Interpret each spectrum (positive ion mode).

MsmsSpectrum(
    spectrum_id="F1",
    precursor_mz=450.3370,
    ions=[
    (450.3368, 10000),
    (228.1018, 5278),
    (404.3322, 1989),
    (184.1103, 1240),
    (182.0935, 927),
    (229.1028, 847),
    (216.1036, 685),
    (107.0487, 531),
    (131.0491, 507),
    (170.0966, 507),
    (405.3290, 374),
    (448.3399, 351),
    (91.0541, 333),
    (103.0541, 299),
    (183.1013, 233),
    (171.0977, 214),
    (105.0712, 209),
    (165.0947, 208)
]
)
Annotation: Precursor loses CH2O2 to 404.3322. Low-mass fragments fit 170.0966 C12H12N+, 103.0541 C8H7+, 91.0541 C7H7+. Eluted at 581 s.

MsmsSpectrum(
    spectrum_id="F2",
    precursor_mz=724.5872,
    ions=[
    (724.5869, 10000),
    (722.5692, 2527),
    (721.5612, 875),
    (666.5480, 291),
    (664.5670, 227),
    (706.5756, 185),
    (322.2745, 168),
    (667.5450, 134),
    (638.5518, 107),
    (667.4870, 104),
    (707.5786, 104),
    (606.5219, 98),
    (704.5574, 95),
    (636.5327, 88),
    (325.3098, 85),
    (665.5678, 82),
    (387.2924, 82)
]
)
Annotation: Ion formula probably C46H78NO5+. Eluted at 586 s.

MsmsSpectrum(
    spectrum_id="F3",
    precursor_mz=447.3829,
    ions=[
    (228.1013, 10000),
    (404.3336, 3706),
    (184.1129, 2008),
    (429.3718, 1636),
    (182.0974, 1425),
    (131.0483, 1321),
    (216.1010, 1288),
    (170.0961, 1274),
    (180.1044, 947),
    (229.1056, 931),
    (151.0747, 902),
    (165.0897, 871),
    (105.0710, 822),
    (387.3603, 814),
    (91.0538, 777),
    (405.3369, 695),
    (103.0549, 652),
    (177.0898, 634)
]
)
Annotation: C29H51O3+; most likely C29H50O3 as [M+H]+. No structure assigned. Much of the strong signal is not assigned to this ion. Eluted at 579 s.

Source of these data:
Source given for the study: food metagenome
MS platform: maXis
Material: avocado
Method: dilution 1x
Study: GFOP - subsets - Qemistree
